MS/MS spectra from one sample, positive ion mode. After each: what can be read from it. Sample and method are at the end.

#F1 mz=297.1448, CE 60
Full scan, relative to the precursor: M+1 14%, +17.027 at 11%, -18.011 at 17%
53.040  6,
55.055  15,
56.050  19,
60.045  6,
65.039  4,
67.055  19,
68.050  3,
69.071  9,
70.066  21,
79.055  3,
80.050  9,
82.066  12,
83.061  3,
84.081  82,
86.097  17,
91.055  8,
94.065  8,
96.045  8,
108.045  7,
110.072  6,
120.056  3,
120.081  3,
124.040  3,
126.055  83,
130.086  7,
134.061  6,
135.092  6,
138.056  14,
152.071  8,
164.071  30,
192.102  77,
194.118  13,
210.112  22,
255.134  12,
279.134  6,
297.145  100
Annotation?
Best ion formula, uncertain: C14H21N2O5+. Elutes at 2.6 min.
Annotated peaks: m/z 53.040 C4H5+ | m/z 55.055 C4H7+ | m/z 56.050 C3H6N+ | m/z 60.045 C2H6NO+ | m/z 65.039 C5H5+ | m/z 67.055 C5H7+ | m/z 69.071 C5H9+ | m/z 70.066 C4H8N+ | m/z 79.055 C6H7+ | m/z 80.050 C5H6N+ | m/z 82.066 C5H8N+ | m/z 83.061 C4H7N2+ | m/z 84.081 C5H10N+ | m/z 86.097 C5H12N+ | m/z 91.055 C7H7+ | m/z 94.065 C6H8N+ | m/z 96.045 C5H6NO+ | m/z 108.045 C6H6NO+ | m/z 120.081 C8H10N+ | m/z 124.040 C6H6NO2+ | m/z 126.055 C6H8NO2+ | m/z 130.086 C6H12NO2+ | m/z 134.061 C8H8NO+ | m/z 135.092 C8H11N2+ | m/z 138.056 C7H8NO2+ | m/z 152.071 C8H10NO2+ | m/z 164.071 C9H10NO2+ | m/z 194.118 C11H16NO2+ | m/z 297.145 C14H21N2O5+ precursor
Candidates for C14H20N2O5 [M+H]+, with the chance of each: CC(=O)NC(CCCCn1cc(O)c(=O)cc1C)C(=O)O (in silico), p=0.09 | CC(=O)NC(CCCCn1ccc(=O)c(O)c1C)C(=O)O (in silico), p=0.07 | not listed, p=0.84

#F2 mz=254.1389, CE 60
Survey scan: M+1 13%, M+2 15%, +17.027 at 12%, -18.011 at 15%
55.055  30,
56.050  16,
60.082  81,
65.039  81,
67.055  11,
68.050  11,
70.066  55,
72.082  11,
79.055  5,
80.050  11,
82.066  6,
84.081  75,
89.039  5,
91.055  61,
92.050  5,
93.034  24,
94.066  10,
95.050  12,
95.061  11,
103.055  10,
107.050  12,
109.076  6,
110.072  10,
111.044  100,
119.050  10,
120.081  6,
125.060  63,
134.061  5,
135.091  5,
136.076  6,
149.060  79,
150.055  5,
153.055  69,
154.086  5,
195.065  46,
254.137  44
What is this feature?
Best ion formula, uncertain: C13H20NO4+. Elutes at 2.6 min.
Annotated peaks: m/z 55.055 C4H7+ | m/z 56.050 C3H6N+ | m/z 60.082 C3H10N+ | m/z 65.039 C5H5+ | m/z 67.055 C5H7+ | m/z 68.050 C4H6N+ | m/z 70.066 C4H8N+ | m/z 72.082 C4H10N+ | m/z 79.055 C6H7+ | m/z 80.050 C5H6N+ | m/z 82.066 C5H8N+ | m/z 84.081 C5H10N+ | m/z 89.039 C7H5+ | m/z 91.055 C7H7+ | m/z 92.050 C6H6N+ | m/z 93.034 C6H5O+ | m/z 94.066 C6H8N+ | m/z 95.050 C6H7O+ | m/z 103.055 C8H7+ | m/z 107.050 C7H7O+ | m/z 111.044 C6H7O2+ | m/z 119.050 C8H7O+ | m/z 120.081 C8H10N+ | m/z 125.060 C7H9O2+ | m/z 134.061 C8H8NO+ | m/z 136.076 C8H10NO+ | m/z 149.060 C9H9O2+ | m/z 150.055 C8H8NO2+ | m/z 153.055 C8H9O3+ | m/z 154.086 C8H12NO2+ | m/z 195.065 C10H11O4+

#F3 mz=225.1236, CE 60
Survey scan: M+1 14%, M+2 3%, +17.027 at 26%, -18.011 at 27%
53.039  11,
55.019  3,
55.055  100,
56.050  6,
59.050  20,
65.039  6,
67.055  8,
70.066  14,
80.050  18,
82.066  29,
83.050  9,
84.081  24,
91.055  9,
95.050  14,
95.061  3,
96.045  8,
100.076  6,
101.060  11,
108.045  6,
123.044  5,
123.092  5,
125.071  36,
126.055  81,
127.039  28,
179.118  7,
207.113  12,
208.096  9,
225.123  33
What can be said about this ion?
C11H17N2O3+; most likely C11H16N2O3 as [M+H]+. No structure assigned. Elutes at 2.6 min.
Annotated peaks: m/z 53.039 C4H5+ | m/z 55.055 C4H7+ | m/z 56.050 C3H6N+ | m/z 59.050 C3H7O+ | m/z 65.039 C5H5+ | m/z 67.055 C5H7+ | m/z 70.066 C4H8N+ | m/z 80.050 C5H6N+ | m/z 82.066 C5H8N+ | m/z 83.050 C5H7O+ | m/z 84.081 C5H10N+ | m/z 91.055 C7H7+ | m/z 95.050 C6H7O+ | m/z 96.045 C5H6NO+ | m/z 100.076 C5H10NO+ | m/z 101.060 C5H9O2+ | m/z 108.045 C6H6NO+ | m/z 123.044 C7H7O2+ | m/z 123.092 C7H11N2+ | m/z 125.071 C6H9N2O+ | m/z 126.055 C6H8NO2+ | m/z 127.039 C6H7O3+ | m/z 179.118 C10H15N2O+ | m/z 225.123 C11H17N2O3+ precursor

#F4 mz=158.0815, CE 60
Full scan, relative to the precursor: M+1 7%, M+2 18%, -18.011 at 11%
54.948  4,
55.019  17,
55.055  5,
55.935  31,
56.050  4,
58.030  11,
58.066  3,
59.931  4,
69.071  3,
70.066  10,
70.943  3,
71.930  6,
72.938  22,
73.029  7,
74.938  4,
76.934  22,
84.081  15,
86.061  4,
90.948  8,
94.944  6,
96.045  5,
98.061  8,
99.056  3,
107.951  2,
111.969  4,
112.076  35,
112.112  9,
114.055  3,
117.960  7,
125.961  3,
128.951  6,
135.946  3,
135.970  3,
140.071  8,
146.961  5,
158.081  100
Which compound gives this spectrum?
Ion formula C7H12NO3+; adduct and structure open. A better scan would help confirm this. Elutes at 2.6 min.

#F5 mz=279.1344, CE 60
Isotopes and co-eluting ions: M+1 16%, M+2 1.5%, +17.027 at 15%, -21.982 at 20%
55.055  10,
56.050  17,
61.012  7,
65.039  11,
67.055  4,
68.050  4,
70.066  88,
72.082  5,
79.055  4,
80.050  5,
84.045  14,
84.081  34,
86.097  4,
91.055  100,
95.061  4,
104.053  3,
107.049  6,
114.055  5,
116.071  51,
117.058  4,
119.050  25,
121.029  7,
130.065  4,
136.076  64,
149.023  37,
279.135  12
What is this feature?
[M+H]+ of C14H18N2O4; a weak lead is tyrosyl-proline, NC(Cc1ccc(O)cc1)C(=O)N1CCCC1C(=O)O or something close to it. Likely class: Carboxylic acids and derivatives. Elutes at 2.6 min.
Annotated peaks: m/z 55.055 C4H7+ | m/z 56.050 C3H6N+ | m/z 65.039 C5H5+ | m/z 67.055 C5H7+ | m/z 70.066 C4H8N+ | m/z 72.082 C4H10N+ | m/z 80.050 C5H6N+ | m/z 84.045 C4H6NO+ | m/z 84.081 C5H10N+ | m/z 91.055 C7H7+ | m/z 107.049 C7H7O+ | m/z 114.055 C5H8NO2+ | m/z 116.071 C5H10NO2+ | m/z 119.050 C8H7O+ | m/z 121.029 C7H5O2+ | m/z 136.076 C8H10NO+ | m/z 149.023 C8H5O3+ | m/z 279.135 C14H19N2O4+ precursor
Candidates for C14H18N2O4 [M+H]+, with the chance of each: tyrosyl-proline, NC(Cc1ccc(O)cc1)C(=O)N1CCCC1C(=O)O, p=0.65 | not listed, p=0.35

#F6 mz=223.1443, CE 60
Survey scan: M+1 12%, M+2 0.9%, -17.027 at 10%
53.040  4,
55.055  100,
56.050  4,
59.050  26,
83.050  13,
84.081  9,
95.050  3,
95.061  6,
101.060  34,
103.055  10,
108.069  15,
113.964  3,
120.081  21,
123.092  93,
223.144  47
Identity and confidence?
Best ion formula, uncertain: C12H19N2O2+. Elutes at 2.6 min.
Annotated peaks: m/z 53.040 C4H5+ | m/z 55.055 C4H7+ | m/z 59.050 C3H7O+ | m/z 83.050 C5H7O+ | m/z 84.081 C5H10N+ | m/z 95.061 C5H7N2+ | m/z 101.060 C5H9O2+ | m/z 103.055 C8H7+ | m/z 108.069 C6H8N2+• | m/z 120.081 C8H10N+ | m/z 123.092 C7H11N2+ | m/z 223.144 C12H19N2O2+ precursor

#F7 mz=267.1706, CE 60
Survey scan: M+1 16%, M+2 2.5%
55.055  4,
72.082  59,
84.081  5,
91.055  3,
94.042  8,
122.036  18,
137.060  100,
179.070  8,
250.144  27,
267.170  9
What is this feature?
Likely COc1cc(CCC(=O)NCCCCN)ccc1O (C14H22N2O3, [M+H]+). Likely class: Phenols. Elutes at 2.7 min.
Annotated peaks: m/z 72.082 C4H10N+ (*CCCCN) | m/z 84.081 C5H10N+ | m/z 122.036 C7H6O2+• | m/z 137.060 C8H9O2+ (*Cc1ccc(O)c(OC)c1) | m/z 179.070 C10H11O3+ (*C(=O)CCc1ccc(O)c(OC)c1) | m/z 267.170 C14H23N2O3+ precursor
Candidates for C14H22N2O3 [M+H]+, with the chance of each: COc1cc(CCC(=O)NCCCCN)ccc1O, p=0.75 | not listed, p=0.25

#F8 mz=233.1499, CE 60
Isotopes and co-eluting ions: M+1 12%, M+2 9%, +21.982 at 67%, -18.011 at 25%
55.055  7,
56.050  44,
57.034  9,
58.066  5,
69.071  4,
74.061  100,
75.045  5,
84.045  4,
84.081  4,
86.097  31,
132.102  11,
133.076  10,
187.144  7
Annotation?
C10H21N2O4+; most likely C10H20N2O4 as [M+H]+. No structure assigned. Elutes at 2.7 min.
Annotated peaks: m/z 55.055 C4H7+ | m/z 56.050 C3H6N+ | m/z 57.034 C3H5O+ | m/z 58.066 C3H8N+ | m/z 74.061 C3H8NO+ | m/z 75.045 C3H7O2+ | m/z 84.081 C5H10N+ | m/z 86.097 C5H12N+ | m/z 132.102 C6H14NO2+ | m/z 133.076 C8H9N2+ | m/z 187.144 C9H19N2O2+
Candidates for C10H20N2O4 [M+H]+, with the chance of each: Threonylleucine, CC(C)CC(NC(=O)C(N)C(C)O)C(=O)O, p=0.30 | Thr-Ile, CCC(C)C(NC(=O)C(N)C(C)O)C(=O)O, p=0.10 | not listed, p=0.60

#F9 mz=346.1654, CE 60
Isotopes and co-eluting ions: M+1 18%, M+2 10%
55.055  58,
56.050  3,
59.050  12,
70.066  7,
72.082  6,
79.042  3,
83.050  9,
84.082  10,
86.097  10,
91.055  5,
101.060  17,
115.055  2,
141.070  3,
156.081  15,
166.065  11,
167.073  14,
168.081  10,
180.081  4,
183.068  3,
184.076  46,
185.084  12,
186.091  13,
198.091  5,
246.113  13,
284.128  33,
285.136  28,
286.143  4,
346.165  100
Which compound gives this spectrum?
Low-mass fragments fit 101.060 C5H9O2+, 91.055 C7H7+, 86.097 C5H12N+, 84.082 C5H10N+, 83.050 C5H7O+, 72.082 C4H10N+. Elutes at 2.7 min.

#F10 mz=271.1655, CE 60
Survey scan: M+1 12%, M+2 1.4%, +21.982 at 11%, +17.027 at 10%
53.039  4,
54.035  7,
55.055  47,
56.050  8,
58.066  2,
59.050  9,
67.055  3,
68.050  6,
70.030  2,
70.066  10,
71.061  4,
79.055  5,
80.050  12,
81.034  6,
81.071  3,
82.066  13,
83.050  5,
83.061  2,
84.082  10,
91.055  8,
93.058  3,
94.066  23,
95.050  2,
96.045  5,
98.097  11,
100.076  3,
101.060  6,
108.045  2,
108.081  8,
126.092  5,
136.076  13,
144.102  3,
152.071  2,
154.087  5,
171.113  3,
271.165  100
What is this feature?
Best ion formula, uncertain: C13H23N2O4+. Elutes at 2.7 min.
Annotated peaks: m/z 53.039 C4H5+ | m/z 54.035 C3H4N+ | m/z 55.055 C4H7+ | m/z 56.050 C3H6N+ | m/z 58.066 C3H8N+ | m/z 59.050 C3H7O+ | m/z 67.055 C5H7+ | m/z 68.050 C4H6N+ | m/z 70.030 C3H4NO+ | m/z 70.066 C4H8N+ | m/z 71.061 C3H7N2+ | m/z 79.055 C6H7+ | m/z 80.050 C5H6N+ | m/z 81.034 C5H5O+ | m/z 81.071 C6H9+ | m/z 82.066 C5H8N+ | m/z 83.050 C5H7O+ | m/z 83.061 C4H7N2+ | m/z 84.082 C5H10N+ | m/z 91.055 C7H7+ | m/z 94.066 C6H8N+ | m/z 95.050 C6H7O+ | m/z 96.045 C5H6NO+ | m/z 98.097 C6H12N+ | m/z 100.076 C5H10NO+ | m/z 101.060 C5H9O2+ | m/z 108.045 C6H6NO+ | m/z 108.081 C7H10N+ | m/z 126.092 C7H12NO+ | m/z 136.076 C8H10NO+ | m/z 144.102 C7H14NO2+ | m/z 152.071 C8H10NO2+ | m/z 154.087 C8H12NO2+ | m/z 171.113 C8H15N2O2+ | m/z 271.165 C13H23N2O4+ precursor
Candidates for C13H22N2O4 [M+H]+, with the chance of each: O=C(O)CCCCN=CCC=NCCCCC(=O)O (in silico), p=0.20 | not listed, p=0.80

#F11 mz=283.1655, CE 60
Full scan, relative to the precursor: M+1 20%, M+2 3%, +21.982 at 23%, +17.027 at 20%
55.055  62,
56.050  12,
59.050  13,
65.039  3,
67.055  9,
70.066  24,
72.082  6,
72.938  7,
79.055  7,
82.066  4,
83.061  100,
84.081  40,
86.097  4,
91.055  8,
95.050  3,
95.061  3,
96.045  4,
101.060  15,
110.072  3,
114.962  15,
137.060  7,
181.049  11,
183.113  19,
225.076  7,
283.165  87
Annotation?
Low-mass fragments fit 101.060 C5H9O2+, 91.055 C7H7+, 84.081 C5H10N+, 83.061 C4H7N2+, 79.055 C6H7+, 72.082 C4H10N+, 70.066 C4H8N+, 67.055 C5H7+. Elutes at 2.7 min.

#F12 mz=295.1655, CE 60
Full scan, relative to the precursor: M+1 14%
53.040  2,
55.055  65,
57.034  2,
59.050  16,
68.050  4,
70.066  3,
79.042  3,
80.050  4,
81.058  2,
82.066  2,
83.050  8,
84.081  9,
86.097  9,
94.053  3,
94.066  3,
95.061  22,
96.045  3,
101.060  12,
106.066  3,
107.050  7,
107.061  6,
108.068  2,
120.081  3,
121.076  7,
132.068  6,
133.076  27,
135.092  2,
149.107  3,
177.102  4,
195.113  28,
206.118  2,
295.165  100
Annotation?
[M+H]+ of C15H22N2O4; a weak lead is H-Tyr-Leu-OH, CC(C)CC(NC(=O)C(N)Cc1ccc(O)cc1)C(=O)O or something close to it. This spectrum alone may not be enough to confirm it. Elutes at 2.7 min.
Annotated peaks: m/z 55.055 C4H7+ | m/z 59.050 C3H7O+ | m/z 68.050 C4H6N+ | m/z 70.066 C4H8N+ | m/z 80.050 C5H6N+ | m/z 83.050 C5H7O+ | m/z 84.081 C5H10N+ | m/z 86.097 C5H12N+ | m/z 95.061 C5H7N2+ | m/z 96.045 C5H6NO+ | m/z 101.060 C5H9O2+ | m/z 106.066 C7H8N+ | m/z 107.050 C7H7O+ | m/z 107.061 C6H7N2+ | m/z 120.081 C8H10N+ | m/z 121.076 C7H9N2+ | m/z 133.076 C8H9N2+ | m/z 149.107 C9H13N2+ | m/z 195.113 C10H15N2O2+ | m/z 295.165 C15H23N2O4+ precursor

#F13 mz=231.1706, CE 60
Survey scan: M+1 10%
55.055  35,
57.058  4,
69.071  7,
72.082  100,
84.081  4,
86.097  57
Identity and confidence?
[M+H]+ of C11H22N2O3; a weak lead is Valylleucine, CC(C)CC(NC(=O)C(N)C(C)C)C(=O)O or something close to it. Likely class: Carboxylic acids and derivatives. Elutes at 2.8 min.
Annotated peaks: m/z 55.055 C4H7+ | m/z 69.071 C5H9+ | m/z 72.082 C4H10N+ | m/z 86.097 C5H12N+
Candidates for C11H22N2O3 [M+H]+, with the chance of each: Valylleucine, CC(C)CC(NC(=O)C(N)C(C)C)C(=O)O, p=0.59 | ValylIsoleucine, CCC(C)C(NC(=O)C(N)C(C)C)C(=O)O, p=0.04 | not listed, p=0.37

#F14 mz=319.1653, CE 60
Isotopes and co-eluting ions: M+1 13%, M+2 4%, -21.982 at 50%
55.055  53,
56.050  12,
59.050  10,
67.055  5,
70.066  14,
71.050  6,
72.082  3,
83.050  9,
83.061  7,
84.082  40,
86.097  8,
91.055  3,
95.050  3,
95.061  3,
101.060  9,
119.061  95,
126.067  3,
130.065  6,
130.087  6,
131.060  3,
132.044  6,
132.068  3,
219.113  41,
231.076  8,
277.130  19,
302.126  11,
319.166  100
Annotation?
Best ion formula, uncertain: C17H23N2O4+. This spectrum alone may not be enough to confirm it. Elutes at 2.8 min.
Annotated peaks: m/z 55.055 C4H7+ | m/z 56.050 C3H6N+ | m/z 59.050 C3H7O+ | m/z 67.055 C5H7+ | m/z 70.066 C4H8N+ | m/z 71.050 C4H7O+ | m/z 83.050 C5H7O+ | m/z 83.061 C4H7N2+ | m/z 84.082 C5H10N+ | m/z 86.097 C5H12N+ | m/z 101.060 C5H9O2+ | m/z 119.061 C7H7N2+ | m/z 130.065 C9H8N+ | m/z 130.087 C6H12NO2+ | m/z 132.044 C8H6NO+ | m/z 219.113 C12H15N2O2+ | m/z 319.166 C17H23N2O4+ precursor

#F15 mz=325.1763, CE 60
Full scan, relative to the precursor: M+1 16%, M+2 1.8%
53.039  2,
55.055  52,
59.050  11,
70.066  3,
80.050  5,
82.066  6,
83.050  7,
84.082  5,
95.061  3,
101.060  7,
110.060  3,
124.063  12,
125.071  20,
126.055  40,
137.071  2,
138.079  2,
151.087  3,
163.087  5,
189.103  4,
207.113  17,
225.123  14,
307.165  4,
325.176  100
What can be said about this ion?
Low-mass fragments fit 126.055 C6H8NO2+, 125.071 C6H9N2O+, 110.060 C6H8NO+, 101.060 C5H9O2+, 95.061 C5H7N2+, 84.082 C5H10N+, 83.050 C5H7O+, 82.066 C5H8N+, 80.050 C5H6N+, 70.066 C4H8N+. Elutes at 2.8 min.

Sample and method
Organism or sample type: Rattus norvegicus
Mass spectrometer: Thermo Q Exactive Orbitrap
Time: 2 weeks
Material: feces
Treatment: normal saline (CCl4 model control)
Health: CCl4-induced liver fibrosis
Sample: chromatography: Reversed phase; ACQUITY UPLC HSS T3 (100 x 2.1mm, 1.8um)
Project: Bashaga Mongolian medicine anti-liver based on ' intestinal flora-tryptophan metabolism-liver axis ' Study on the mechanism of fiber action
